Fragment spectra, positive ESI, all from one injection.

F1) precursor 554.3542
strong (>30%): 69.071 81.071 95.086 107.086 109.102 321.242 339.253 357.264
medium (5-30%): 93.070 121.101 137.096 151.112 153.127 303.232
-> Tentative composition C26H52NO11+. Confidence 0.63. Collision energy 27.5.
Fragment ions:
m/z 69.071 C5H9+
m/z 81.071 C6H9+
m/z 93.070 C7H9+
m/z 95.086 C7H11+
m/z 107.086 C8H11+
m/z 109.102 C8H13+
m/z 121.101 C9H13+
m/z 137.096 C9H13O+
m/z 151.112 C10H15O+
m/z 153.127 C10H17O+
m/z 303.232 C20H31O2+
m/z 357.264 C20H37O5+

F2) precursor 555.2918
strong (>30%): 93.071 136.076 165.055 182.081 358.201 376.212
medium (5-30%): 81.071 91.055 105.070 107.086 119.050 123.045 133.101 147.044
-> Small ions: 136.076 C8H10NO+, 133.101 C10H13+, 123.045 C7H7O2+, 107.086 C8H11+, 105.070 C8H9+. Collision energy 27.5.

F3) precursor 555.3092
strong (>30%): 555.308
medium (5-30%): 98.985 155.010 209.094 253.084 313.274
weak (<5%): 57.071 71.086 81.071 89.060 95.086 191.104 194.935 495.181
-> Small ions: 89.060 C4H9O2+. Collision energy 27.5.

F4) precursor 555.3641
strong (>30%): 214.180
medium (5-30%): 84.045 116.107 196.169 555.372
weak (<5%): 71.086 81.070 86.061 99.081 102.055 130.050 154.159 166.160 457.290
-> Tentative composition C29H51N2O8+. Confidence 0.51. Collision energy 27.5.
Fragment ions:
m/z 71.086 C5H11+
m/z 84.045 C4H6NO+
m/z 86.061 C4H8NO+
m/z 102.055 C4H8NO2+
m/z 116.107 C6H14NO+
m/z 130.050 C5H8NO3+
m/z 196.169 C12H22NO+
m/z 214.180 C12H24NO2+

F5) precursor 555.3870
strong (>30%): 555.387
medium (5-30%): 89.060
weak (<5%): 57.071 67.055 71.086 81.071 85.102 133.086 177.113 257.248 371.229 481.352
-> Small ions: 133.086 C6H13O3+, 89.060 C4H9O2+. Collision energy 27.5.

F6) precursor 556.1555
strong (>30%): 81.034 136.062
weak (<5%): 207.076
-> [M+H]+ of C20H26N7O10P; a weak lead is Cc1cn(C2CC(OP(=O)(O)OCC3OC(n4cnc5c(N)ncnc54)CC3O)C(CO)O2)c(=O)[nH]c1=O or something close to it. Likely class: Pyrimidine nucleotides. Confidence 0.52. Collision energy 27.5.
Chance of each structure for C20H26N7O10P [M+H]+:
Cc1cn(C2CC(OP(=O)(O)OCC3OC(n4cnc5c(N)ncnc54)CC3O)C(CO)O2)c(=O)[nH]c1=O (0.19)
Cc1cn(C2CC(O)C(COP(=O)(O)OC3CC(n4cnc5c(N)ncnc54)OC3CO)O2)c(=O)[nH]c1=O (0.09)
something else (0.72)
Fragment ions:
m/z 81.034 C5H5O+
m/z 136.062 C5H6N5+

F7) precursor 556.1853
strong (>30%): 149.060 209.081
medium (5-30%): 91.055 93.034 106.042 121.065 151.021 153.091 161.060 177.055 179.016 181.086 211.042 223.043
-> Tentative composition C25H34NO11S+. Confidence 0.53. Collision energy 27.5.
Fragment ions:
m/z 91.055 C7H7+
m/z 93.034 C6H5O+
m/z 106.042 C7H6O+•
m/z 121.065 C8H9O+
m/z 149.060 C9H9O2+
m/z 151.021 C8H7OS+
m/z 153.091 C9H13O2+
m/z 161.060 C10H9O2+
m/z 177.055 C10H9O3+
m/z 179.016 C9H7O2S+
m/z 181.086 C10H13O3+
m/z 209.081 C11H13O4+
m/z 223.043 C11H11O3S+

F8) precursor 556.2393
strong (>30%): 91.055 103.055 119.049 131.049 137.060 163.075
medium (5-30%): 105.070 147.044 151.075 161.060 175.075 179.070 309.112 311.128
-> [M+NH4]+ of C26H34O12; a weak lead is COc1cc(C(OC2OC(CO)C(O)C(O)C2O)C(CO)Oc2ccc(C=CCO)cc2OC)ccc1O or something close to it. Confidence 0.53. Collision energy 27.5.
Chance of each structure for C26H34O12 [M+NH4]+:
Citrusin A, COc1cc(C=CCO)ccc1OC(CO)C(O)c1ccc(OC2OC(CO)C(O)C(O)C2O)c(OC)c1 (0.30)
COc1ccc(C(OC2OC(CO)C(O)C(O)C2O)C(CO)Oc2ccc(C=CCO)cc2OC)cc1O (0.13)
COc1cc(C(OC2OC(CO)C(O)C(O)C2O)C(CO)Oc2ccc(C=CCO)cc2OC)ccc1O (0.11)
COc1cc(C(O)C(CO)Oc2ccc(C=CCOC3OC(CO)C(O)C(O)C3O)cc2OC)ccc1O (0.07)
COc1cc(C(O)C(COC2OC(CO)C(O)C(O)C2O)Oc2ccc(C=CCO)cc2OC)ccc1O (0.07)
something else (0.32)
Fragment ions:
m/z 91.055 C7H7+
m/z 103.055 C8H7+
m/z 105.070 C8H9+
m/z 119.049 C8H7O+
m/z 131.049 C9H7O+
m/z 137.060 C8H9O2+
m/z 147.044 C9H7O2+
m/z 151.075 C9H11O2+
m/z 161.060 C10H9O2+
m/z 163.075 C10H11O2+
m/z 175.075 C11H11O2+
m/z 179.070 C10H11O3+

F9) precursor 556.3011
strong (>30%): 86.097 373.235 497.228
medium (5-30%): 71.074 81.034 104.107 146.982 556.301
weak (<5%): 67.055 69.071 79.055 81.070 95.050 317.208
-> Probably PC 18:2, C26H48NO8P, as [M+Na]+. Confidence 0.78. Collision energy 27.5.
Fragment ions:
m/z 67.055 C5H7+
m/z 69.071 C5H9+
m/z 79.055 C6H7+
m/z 81.034 C5H5O+
m/z 81.070 C6H9+
m/z 86.097 C5H12N+
m/z 95.050 C6H7O+
m/z 104.107 C5H14NO+
m/z 146.982 C2H5NaO4P+
m/z 497.228 C23H39NaO8P+
m/z 556.301 precursor

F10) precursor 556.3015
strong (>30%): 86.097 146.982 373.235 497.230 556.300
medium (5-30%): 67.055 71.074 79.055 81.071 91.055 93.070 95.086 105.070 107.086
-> Probably PC 18:2, C26H48NO8P, as [M+Na]+. Confidence 0.78. Collision energy 27.5.
Fragment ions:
m/z 67.055 C5H7+
m/z 79.055 C6H7+
m/z 81.071 C6H9+
m/z 86.097 C5H12N+
m/z 91.055 C7H7+
m/z 93.070 C7H9+
m/z 95.086 C7H11+
m/z 105.070 C8H9+
m/z 107.086 C8H11+
m/z 146.982 C2H5NaO4P+
m/z 497.230 C23H39NaO8P+
m/z 556.300 precursor

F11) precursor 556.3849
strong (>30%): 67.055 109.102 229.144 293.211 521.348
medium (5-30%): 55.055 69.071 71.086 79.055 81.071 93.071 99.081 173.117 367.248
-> C30H54NO8+; most likely C30H50O8 as [M+NH4]+. No structure assigned. Confidence 0.75. Collision energy 27.5.
Fragment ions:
m/z 55.055 C4H7+
m/z 67.055 C5H7+
m/z 69.071 C5H9+
m/z 71.086 C5H11+
m/z 79.055 C6H7+
m/z 81.071 C6H9+
m/z 93.071 C7H9+
m/z 99.081 C6H11O+
m/z 109.102 C8H13+
m/z 173.117 C9H17O3+
m/z 229.144 C12H21O4+
m/z 293.211 C18H29O3+
m/z 367.248 C21H35O5+
m/z 521.348 C30H49O7+

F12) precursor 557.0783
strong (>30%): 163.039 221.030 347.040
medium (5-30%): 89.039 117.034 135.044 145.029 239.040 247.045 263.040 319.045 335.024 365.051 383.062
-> Tentative formulas, best first: C22H21O17+ 0.77; C23H25O12S2+ 0.08. Assuming C22H21O17+: fragment formulas: 383.062 C16H15O11+, 365.051 C16H13O10+, 347.040 C16H11O9+, 335.024 C11H11O12+, 319.045 C15H11O8+, 263.040 C9H11O9+, 247.045 C9H11O8+, 239.040 C7H11O9+, 221.030 C7H9O8+, 163.039 C9H7O3+, 145.029 C9H5O2+, 135.044 C8H7O2+, 117.034 C8H5O+, 89.039 C7H5+. Collision energy 27.5.

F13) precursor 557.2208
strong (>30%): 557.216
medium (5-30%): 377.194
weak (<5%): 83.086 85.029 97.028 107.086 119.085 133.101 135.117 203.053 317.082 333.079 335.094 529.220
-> Small ions: 135.117 C10H15+, 119.085 C9H11+, 107.086 C8H11+, 97.028 C5H5O2+, 85.029 C4H5O2+, 83.086 C6H11+. Collision energy 27.5.

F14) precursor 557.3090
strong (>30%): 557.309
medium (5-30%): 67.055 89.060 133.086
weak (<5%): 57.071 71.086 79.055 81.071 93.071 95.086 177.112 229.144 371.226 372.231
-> Tentative composition C30H46NaO8+. Confidence 0.59. Collision energy 27.5.
Fragment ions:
m/z 57.071 C4H9+
m/z 67.055 C5H7+
m/z 71.086 C5H11+
m/z 79.055 C6H7+
m/z 81.071 C6H9+
m/z 93.071 C7H9+
m/z 95.086 C7H11+
m/z 229.144 C12H21O4+
m/z 372.231 C23H32O4+•
m/z 557.309 precursor

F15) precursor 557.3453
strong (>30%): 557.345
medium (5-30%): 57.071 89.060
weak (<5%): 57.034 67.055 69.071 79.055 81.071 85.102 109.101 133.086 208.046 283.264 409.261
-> Small ions: 133.086 C6H13O3+, 109.101 C8H13+, 85.102 C6H13+. Collision energy 27.5.

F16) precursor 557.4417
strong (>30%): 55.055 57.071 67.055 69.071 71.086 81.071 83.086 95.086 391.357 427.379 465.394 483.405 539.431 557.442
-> Tentative composition C32H61O7+. Confidence 0.56. Collision energy 27.5.
Chance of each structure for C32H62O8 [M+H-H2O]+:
bis[(2S)-2,3-dihydroxypropyl] hexacosanedioate, O=C(CCCCCCCCCCCCCCCCCCCCCCCCC(=O)OCC(O)CO)OCC(O)CO (0.16)
something else (0.84)
Fragment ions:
m/z 55.055 C4H7+
m/z 57.071 C4H9+
m/z 67.055 C5H7+
m/z 69.071 C5H9+
m/z 71.086 C5H11+
m/z 81.071 C6H9+
m/z 83.086 C6H11+
m/z 95.086 C7H11+
m/z 391.357 C26H47O2+
m/z 427.379 C26H51O4+
m/z 465.394 C29H53O4+
m/z 483.405 C29H55O5+
m/z 539.431 C32H59O6+
m/z 557.442 precursor

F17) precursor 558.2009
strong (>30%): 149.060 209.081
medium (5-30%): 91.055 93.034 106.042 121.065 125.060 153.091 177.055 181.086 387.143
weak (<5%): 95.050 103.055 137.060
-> C25H36NO11S+; most likely C25H32O11S as [M+NH4]+. No structure assigned. Confidence 0.81. Collision energy 27.5.
Fragment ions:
m/z 91.055 C7H7+
m/z 93.034 C6H5O+
m/z 95.050 C6H7O+
m/z 103.055 C8H7+
m/z 106.042 C7H6O+•
m/z 121.065 C8H9O+
m/z 125.060 C7H9O2+
m/z 137.060 C8H9O2+
m/z 149.060 C9H9O2+
m/z 153.091 C9H13O2+
m/z 177.055 C10H9O3+
m/z 181.086 C10H13O3+
m/z 209.081 C11H13O4+
m/z 387.143 C21H23O7+

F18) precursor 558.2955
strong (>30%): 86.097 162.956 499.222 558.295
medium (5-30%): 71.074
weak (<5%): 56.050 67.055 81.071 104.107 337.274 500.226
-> C26H50KNO7P+; most likely C26H50NO7P as [M+K]+. No structure assigned. Confidence 0.75. Collision energy 27.5.
Fragment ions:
m/z 86.097 C5H12N+
m/z 162.956 C2H5KO4P+
m/z 499.222 C23H41KO7P+
m/z 558.295 precursor

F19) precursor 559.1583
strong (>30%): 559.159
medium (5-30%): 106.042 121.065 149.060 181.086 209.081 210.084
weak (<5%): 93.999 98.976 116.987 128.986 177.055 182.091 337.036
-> Small ions: 121.065 C8H9O+. Collision energy 27.5.

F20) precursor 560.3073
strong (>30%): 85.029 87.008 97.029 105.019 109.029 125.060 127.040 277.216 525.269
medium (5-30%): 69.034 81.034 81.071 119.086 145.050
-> Tentative composition C27H46NO11+. Confidence 0.83. Collision energy 27.5.
Fragment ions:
m/z 69.034 C4H5O+
m/z 81.034 C5H5O+
m/z 81.071 C6H9+
m/z 85.029 C4H5O2+
m/z 87.008 C3H3O3+
m/z 97.029 C5H5O2+
m/z 105.019 C3H5O4+
m/z 109.029 C6H5O2+
m/z 119.086 C9H11+
m/z 125.060 C7H9O2+
m/z 127.040 C6H7O3+
m/z 145.050 C6H9O4+
m/z 277.216 C18H29O2+
m/z 525.269 C27H41O10+

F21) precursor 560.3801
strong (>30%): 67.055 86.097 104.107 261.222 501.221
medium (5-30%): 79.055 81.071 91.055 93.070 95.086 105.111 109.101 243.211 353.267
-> Small ions: 109.101 C8H13+, 104.107 C5H14NO+, 95.086 C7H11+, 93.070 C7H9+, 91.055 C7H7+, 86.097 C5H12N+, 79.055 C6H7+. Tentative formulas, best first: C29H54NO9+ 0.49. Collision energy 27.5.

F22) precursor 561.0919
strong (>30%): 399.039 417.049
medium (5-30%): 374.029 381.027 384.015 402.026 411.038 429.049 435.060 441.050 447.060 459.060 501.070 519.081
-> Neutral losses: C2H2O to 519.081, C5H8O4 to 429.049, C6H10O5 to 399.039. Collision energy 27.5.

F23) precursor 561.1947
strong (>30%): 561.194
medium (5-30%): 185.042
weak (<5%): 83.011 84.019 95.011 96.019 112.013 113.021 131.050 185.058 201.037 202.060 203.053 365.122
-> Likely COc1ccc(C(OC2OC(CO)C(O)C(O)C2O)C(CO)Oc2ccc(C=CCO)cc2OC)cc1O or a close isomer (C26H34O12, [M+Na]+). Confidence 0.89. Collision energy 27.5.
Chance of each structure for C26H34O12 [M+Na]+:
COc1ccc(C(OC2OC(CO)C(O)C(O)C2O)C(CO)Oc2ccc(C=CCO)cc2OC)cc1O (0.19)
COc1cc(C(O)C(COC2OC(CO)C(O)C(O)C2O)Oc2ccc(C=CCO)cc2OC)ccc1O (0.10)
something else (0.71)
Fragment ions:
m/z 83.011 C2H4NaO2+
m/z 95.011 C3H4NaO2+
m/z 113.021 C3H6NaO3+
m/z 131.050 C9H7O+
m/z 185.042 C6H10NaO5+
m/z 185.058 C10H10NaO2+
m/z 201.037 C6H10NaO6+
m/z 202.060 C10H11NaO3+•
m/z 203.053 C6H12NaO6+
m/z 365.122 C16H22NaO8+
m/z 561.194 precursor

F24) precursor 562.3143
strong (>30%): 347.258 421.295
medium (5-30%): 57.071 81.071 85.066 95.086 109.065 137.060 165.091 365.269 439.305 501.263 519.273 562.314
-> Neutral losses: C2H8NO4P to 421.295. Tentative formulas, best first: C27H49NO9P+ 0.69. Top candidate: [M+H]+ of C27H48NO9P. Assuming C27H49NO9P+: fragment formulas: 519.273 C25H44O9P+, 501.263 C25H42O8P+, 439.305 C25H43O6+, 421.295 C25H41O5+, 365.269 C22H37O4+, 347.258 C22H35O3+, 165.091 C10H13O2+, 137.060 C8H9O2+, 109.065 C7H9O+, 95.086 C7H11+, 85.066 C5H9O+, 81.071 C6H9+, 57.071 C4H9+. Collision energy 27.5.

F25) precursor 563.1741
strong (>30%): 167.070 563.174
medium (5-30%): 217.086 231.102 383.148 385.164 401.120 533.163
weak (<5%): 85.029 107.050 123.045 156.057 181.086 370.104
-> Tentative composition C25H32NaO13+. Confidence 0.82. Collision energy 27.5.
Fragment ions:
m/z 85.029 C4H5O2+
m/z 107.050 C7H7O+
m/z 123.045 C7H7O2+
m/z 156.057 C11H8O+•
m/z 167.070 C9H11O3+
m/z 181.086 C10H13O3+
m/z 217.086 C13H13O3+
m/z 231.102 C14H15O3+
m/z 385.164 C22H25O6+
m/z 401.120 C19H22NaO8+
m/z 533.163 C24H30NaO12+
m/z 563.174 precursor

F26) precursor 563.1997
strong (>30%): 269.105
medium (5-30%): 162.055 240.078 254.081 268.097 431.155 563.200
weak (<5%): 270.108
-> Tentative formulas, best first: C28H32N2NaO9+ 0.12. Collision energy 27.5.

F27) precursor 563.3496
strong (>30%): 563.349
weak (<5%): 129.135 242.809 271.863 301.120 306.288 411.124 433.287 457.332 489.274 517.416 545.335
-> Tentative composition C29H52N2NaO5S+. Collision energy 27.5.

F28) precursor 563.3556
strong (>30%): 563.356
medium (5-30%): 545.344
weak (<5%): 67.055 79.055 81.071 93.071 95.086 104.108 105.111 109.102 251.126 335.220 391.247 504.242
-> Small ions: 109.102 C8H13+, 104.108 C5H14NO+, 95.086 C7H11+. Collision energy 27.5.

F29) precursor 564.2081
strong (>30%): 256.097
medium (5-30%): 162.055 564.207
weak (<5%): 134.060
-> Tentative formulas, best first: C27H34NO12+ 0.90. Top candidate: [M+NH4]+ of C27H30O12. Assuming C27H34NO12+: fragment formulas: 256.097 C15H14NO3+, 162.055 C9H8NO2+. Collision energy 27.5.

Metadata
Species named by the depositors: Sagittaria trifolia
MS platform: Q Exactive
Study: Reference metabolome of Sagittaria trifolia, several tissues, redundant spectra removed
